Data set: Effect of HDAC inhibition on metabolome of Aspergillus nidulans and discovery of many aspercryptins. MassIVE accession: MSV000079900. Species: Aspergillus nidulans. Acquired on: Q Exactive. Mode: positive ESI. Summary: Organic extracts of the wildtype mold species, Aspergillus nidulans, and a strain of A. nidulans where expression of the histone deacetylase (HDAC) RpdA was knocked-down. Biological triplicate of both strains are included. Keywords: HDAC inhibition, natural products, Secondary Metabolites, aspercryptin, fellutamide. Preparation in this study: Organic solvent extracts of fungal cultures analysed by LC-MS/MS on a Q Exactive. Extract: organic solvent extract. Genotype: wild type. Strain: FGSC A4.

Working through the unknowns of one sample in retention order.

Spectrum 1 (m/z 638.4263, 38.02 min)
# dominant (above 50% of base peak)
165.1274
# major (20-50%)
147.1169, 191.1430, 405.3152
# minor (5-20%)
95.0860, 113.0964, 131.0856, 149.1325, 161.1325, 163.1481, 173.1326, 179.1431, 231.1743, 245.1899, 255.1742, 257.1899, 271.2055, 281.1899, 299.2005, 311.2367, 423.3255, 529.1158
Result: Best ion formula, uncertain: C35H60NO9+. (p = 0.65).
Assigned peaks: 311.2367: C22H31O+; 299.2005: C20H27O2+; 281.1899: C20H25O+; 271.2055: C19H27O+; 257.1899: C18H25O+; 255.1742: C18H23O+; 245.1899: C17H25O+; 231.1743: C16H23O+; 191.1430: C13H19O+; 179.1431: C12H19O+; 173.1326: C13H17+; 165.1274: C11H17O+; 163.1481: C12H19+; 161.1325: C12H17+; 149.1325: C11H17+; 147.1169: C11H15+; 131.0856: C10H11+; 113.0964: C7H13O+; 95.0860: C7H11+

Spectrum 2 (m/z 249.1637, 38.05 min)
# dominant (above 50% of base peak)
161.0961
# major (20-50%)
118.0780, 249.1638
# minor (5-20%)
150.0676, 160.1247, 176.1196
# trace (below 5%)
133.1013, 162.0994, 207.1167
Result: Best ion formula, uncertain: C19H21+. May be an in-source fragment. Much of the strong signal is not assigned to this ion.

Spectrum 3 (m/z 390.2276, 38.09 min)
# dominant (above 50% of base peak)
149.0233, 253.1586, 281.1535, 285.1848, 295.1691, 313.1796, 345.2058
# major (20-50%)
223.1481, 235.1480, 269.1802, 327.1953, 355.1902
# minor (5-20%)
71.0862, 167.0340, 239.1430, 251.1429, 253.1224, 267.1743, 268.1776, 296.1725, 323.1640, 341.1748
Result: Likely formula C22H28O5 ([M+NH4]+, ion C22H32NO5+). Likely class: Prenol lipids. (p = 0.90).
Assigned peaks: 355.1902: C22H27O4+ (H2O + NH3 lost); 345.2058: C21H29O4+ (CH3NO lost); 341.1748: C21H25O4+ (CH7NO lost); 327.1953: C21H27O3+ (CH5NO2 lost); 323.1640: C21H23O3+ (CH9NO2 lost); 313.1796: C20H25O3+ (C2H7NO2 lost); 295.1691: C20H23O2+ (C2H9NO3 lost); 285.1848: C19H25O2+; 281.1535: C19H21O2+; 267.1743: C19H23O+; 253.1586: C18H21O+; 239.1430: C17H19O+; 223.1481: C17H19+; 167.0340: C8H7O4+; 149.0233: C8H5O3+; 71.0862: C5H11+

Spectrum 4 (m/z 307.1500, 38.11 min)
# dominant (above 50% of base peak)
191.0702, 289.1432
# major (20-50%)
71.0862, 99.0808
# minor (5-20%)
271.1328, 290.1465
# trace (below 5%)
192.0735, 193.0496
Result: Fragments with one fitting formula: 99.0808 C6H11O+, 71.0862 C5H11+. No formula scored well. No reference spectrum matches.

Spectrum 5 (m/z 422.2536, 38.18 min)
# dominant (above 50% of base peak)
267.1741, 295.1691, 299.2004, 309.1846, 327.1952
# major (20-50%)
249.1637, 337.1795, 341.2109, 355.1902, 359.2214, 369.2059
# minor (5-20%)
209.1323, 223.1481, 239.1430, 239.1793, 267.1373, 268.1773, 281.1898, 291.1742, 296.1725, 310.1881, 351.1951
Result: Likely formula C23H32O6 ([M+NH4]+, ion C23H36NO6+). (p = 0.98).
Assigned peaks: 369.2059: C23H29O4+ (2 H2O + NH3 lost); 359.2214: C22H31O4+ (CH5NO2 lost); 355.1902: C22H27O4+ (CH9NO2 lost); 341.2109: C22H29O3+ (CH7NO3 lost); 327.1952: C21H27O3+ (C2H9NO3 lost); 309.1846: C21H25O2+; 299.2004: C20H27O2+; 295.1691: C20H23O2+; 291.1742: C21H23O+; 281.1898: C20H25O+; 239.1793: C18H23+; 223.1481: C17H19+; 209.1323: C16H17+

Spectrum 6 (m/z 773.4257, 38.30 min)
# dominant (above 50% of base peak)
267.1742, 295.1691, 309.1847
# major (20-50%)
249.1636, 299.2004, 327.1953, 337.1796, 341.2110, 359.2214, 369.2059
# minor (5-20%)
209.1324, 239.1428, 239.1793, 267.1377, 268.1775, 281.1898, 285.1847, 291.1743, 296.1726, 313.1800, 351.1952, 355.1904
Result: Best ion formula, uncertain: C46H61O10+. This ion alone may not settle the call. (p = 0.60).
Assigned peaks: 369.2059: C23H29O4+; 359.2214: C22H31O4+; 355.1904: C22H27O4+; 351.1952: C23H27O3+; 341.2110: C22H29O3+; 337.1796: C22H25O3+; 327.1953: C21H27O3+; 313.1800: C20H25O3+; 309.1847: C21H25O2+; 299.2004: C20H27O2+; 295.1691: C20H23O2+; 291.1743: C21H23O+; 285.1847: C19H25O2+; 281.1898: C20H25O+; 267.1742: C19H23O+; 267.1377: C18H19O2+; 249.1636: C19H21+; 239.1793: C18H23+; 239.1428: C17H19O+; 209.1324: C16H17+

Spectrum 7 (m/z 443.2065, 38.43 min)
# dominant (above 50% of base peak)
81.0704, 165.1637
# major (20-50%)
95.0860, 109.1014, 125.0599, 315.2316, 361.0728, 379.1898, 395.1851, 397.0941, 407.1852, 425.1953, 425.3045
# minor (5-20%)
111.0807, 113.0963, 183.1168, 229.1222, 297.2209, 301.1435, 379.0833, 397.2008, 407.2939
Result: Fragments with one fitting formula: 165.1637 C12H21+, 125.0599 C7H9O2+, 113.0963 C7H13O+, 111.0807 C7H11O+, 109.1014 C8H13+, 95.0860 C7H11+, 81.0704 C6H9+. No formula scored well. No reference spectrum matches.

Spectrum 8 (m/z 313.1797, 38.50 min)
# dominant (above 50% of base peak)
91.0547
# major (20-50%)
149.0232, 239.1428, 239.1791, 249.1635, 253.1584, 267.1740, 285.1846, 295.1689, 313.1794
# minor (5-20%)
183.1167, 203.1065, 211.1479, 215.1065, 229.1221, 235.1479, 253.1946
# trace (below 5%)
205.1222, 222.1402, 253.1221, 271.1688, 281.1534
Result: Likely formula C20H24O3 ([M+H]+, ion C20H25O3+). (p = 0.77).
Assigned peaks: 313.1794: precursor; 281.1534: C19H21O2+ (CH4O lost); 253.1584: C18H21O+ (C2H4O2 lost); 253.1221: C17H17O2+ (C3H8O lost); 249.1635: C19H21+ (CH2O2 + H2O lost); 239.1791: C18H23+ (C2H2O3 lost); 239.1428: C17H19O+ (C3H6O2 lost); 235.1479: C18H19+ (C2H6O3 lost); 229.1221: C15H17O2+ (C5H8O lost); 215.1065: C14H15O2+ (C6H10O lost); 211.1479: C16H19+; 205.1222: C13H17O2+; 203.1065: C13H15O2+; 183.1167: C14H15+; 149.0232: C8H5O3+; 91.0547: C7H7+

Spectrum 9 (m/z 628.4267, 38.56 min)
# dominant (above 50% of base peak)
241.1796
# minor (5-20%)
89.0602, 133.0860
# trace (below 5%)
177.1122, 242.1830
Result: Likely formula C30H58O12 ([M+NH4]+, ion C30H62NO12+). (p = 0.85).
Assigned peaks: 241.1796: C14H25O3+; 133.0860: C6H13O3+; 89.0602: C4H9O2+

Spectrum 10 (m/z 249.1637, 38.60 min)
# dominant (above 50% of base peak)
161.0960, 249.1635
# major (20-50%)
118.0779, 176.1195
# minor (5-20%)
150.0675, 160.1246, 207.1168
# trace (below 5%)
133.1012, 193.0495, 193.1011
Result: Best ion formula, uncertain: C19H21+. May be an in-source fragment.

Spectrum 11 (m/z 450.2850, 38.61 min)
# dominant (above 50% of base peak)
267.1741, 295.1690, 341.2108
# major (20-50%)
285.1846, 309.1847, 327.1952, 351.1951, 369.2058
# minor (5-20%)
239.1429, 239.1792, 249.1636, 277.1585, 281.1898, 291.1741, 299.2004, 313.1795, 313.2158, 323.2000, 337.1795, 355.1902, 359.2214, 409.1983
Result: Likely formula C25H36O6 ([M+NH4]+, ion C25H40NO6+). Much of the strong signal is not assigned to this ion.

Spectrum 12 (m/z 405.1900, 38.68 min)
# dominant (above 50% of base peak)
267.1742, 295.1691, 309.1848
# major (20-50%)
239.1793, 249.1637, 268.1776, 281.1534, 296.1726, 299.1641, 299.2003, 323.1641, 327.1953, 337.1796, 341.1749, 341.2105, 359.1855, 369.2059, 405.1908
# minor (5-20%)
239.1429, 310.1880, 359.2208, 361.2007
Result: Best ion formula, uncertain: C22H29O7+. (p = 0.65).
Assigned peaks: 405.1908: precursor; 361.2007: C21H29O5+ (CO2 lost); 359.1855: C21H27O5+ (CH2O2 lost); 341.1749: C21H25O4+ (CH2O2 + H2O lost); 327.1953: C21H27O3+ (CH2O4 lost); 323.1641: C21H23O3+ (CH6O4 lost); 309.1848: C21H25O2+ (CH4O5 lost); 299.2003: C20H27O2+; 299.1641: C19H23O3+; 295.1691: C20H23O2+; 281.1534: C19H21O2+; 267.1742: C19H23O+; 249.1637: C19H21+; 239.1793: C18H23+; 239.1429: C17H19O+

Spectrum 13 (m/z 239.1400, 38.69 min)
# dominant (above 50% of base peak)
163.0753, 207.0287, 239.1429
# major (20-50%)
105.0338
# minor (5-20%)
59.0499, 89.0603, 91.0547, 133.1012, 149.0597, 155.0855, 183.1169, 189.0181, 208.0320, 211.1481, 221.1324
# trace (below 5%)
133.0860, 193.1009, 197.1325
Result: Fragments with one fitting formula: 133.1012 C10H13+, 91.0547 C7H7+, 89.0603 C4H9O2+. No formula scored well. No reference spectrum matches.

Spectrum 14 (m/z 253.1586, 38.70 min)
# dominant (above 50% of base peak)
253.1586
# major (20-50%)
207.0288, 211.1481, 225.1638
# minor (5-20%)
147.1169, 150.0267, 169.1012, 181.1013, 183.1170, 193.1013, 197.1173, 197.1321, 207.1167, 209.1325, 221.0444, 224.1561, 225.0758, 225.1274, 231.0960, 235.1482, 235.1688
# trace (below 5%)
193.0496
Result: Composition C18H21O+; not identified further. (p = 1.00).
Assigned peaks: 253.1586: precursor; 235.1482: C18H19+ (H2O lost); 225.1638: C17H21+ (CO lost); 225.1274: C16H17O+ (C2H4 lost); 224.1561: C17H20+•; 211.1481: C16H19+ (C2H2O lost); 209.1325: C16H17+ (C2H4O lost); 207.1167: C16H15+ (C2H6O lost); 197.1321: C15H17+ (C3H4O lost); 193.1013: C15H13+ (C3H8O lost); 183.1170: C14H15+ (C4H6O lost); 181.1013: C14H13+ (C4H8O lost); 169.1012: C13H13+ (C5H8O lost); 147.1169: C11H15+

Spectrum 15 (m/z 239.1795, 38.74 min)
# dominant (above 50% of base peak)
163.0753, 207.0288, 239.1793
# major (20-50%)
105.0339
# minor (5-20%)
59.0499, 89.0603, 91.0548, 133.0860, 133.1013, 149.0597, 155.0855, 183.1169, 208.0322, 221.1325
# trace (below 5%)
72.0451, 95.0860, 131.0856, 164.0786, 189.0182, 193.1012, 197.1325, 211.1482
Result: Composition C18H23+; not identified further. May be an in-source fragment. Much of the strong signal is not assigned to this ion.

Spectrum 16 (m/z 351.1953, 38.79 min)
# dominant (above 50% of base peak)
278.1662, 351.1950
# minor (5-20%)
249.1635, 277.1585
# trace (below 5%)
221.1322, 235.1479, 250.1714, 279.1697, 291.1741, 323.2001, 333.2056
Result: Best ion formula, uncertain: C23H27O3+.

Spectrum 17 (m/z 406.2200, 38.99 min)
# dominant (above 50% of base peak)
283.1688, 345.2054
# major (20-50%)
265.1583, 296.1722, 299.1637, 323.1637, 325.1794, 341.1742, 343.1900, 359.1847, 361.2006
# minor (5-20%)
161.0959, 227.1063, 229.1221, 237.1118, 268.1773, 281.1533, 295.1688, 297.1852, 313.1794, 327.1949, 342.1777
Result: Precursor loses CH3NO to 361.2006. No formula scored well. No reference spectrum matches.

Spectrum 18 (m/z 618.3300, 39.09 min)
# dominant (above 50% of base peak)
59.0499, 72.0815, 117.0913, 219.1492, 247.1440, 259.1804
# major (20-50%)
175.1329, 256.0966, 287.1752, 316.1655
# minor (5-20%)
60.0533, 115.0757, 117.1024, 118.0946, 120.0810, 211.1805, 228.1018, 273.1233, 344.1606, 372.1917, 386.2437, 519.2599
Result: Fragments with one fitting formula: 120.0810 C8H10N+, 117.1024 C5H13N2O+, 117.0913 C6H13O2+, 115.0757 C6H11O2+, 72.0815 C4H10N+. Often a marker: 120.0810 (phenylalanine immonium); isomers are possible. No formula scored well. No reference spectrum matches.

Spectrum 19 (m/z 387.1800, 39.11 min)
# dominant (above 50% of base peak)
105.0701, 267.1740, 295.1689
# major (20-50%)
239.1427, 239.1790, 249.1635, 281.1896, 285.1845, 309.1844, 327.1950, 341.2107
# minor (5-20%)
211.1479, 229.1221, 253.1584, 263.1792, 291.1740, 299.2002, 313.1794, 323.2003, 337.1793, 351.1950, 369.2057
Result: Best ion formula, uncertain: C22H27O6+.

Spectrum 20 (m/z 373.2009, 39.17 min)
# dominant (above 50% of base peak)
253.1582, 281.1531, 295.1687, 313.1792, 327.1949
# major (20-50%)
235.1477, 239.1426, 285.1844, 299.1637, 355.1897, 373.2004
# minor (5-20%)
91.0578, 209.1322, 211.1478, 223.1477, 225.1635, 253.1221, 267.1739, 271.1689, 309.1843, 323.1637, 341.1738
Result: Composition C22H29O5+; not identified further.

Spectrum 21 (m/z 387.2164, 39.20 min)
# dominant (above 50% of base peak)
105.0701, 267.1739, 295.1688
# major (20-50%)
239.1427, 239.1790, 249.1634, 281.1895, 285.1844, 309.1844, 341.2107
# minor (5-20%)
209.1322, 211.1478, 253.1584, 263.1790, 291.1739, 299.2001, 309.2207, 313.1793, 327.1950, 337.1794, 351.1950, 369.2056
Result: Composition C23H31O5+; not identified further.

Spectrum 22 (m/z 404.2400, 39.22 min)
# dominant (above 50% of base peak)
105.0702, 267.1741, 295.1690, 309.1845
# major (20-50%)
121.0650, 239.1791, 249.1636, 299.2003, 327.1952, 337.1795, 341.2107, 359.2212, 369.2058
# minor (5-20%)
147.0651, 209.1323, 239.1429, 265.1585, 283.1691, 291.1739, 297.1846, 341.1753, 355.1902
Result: Fragments with one fitting formula: 121.0650 C8H9O+, 105.0702 C8H9+. No formula scored well. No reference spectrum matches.
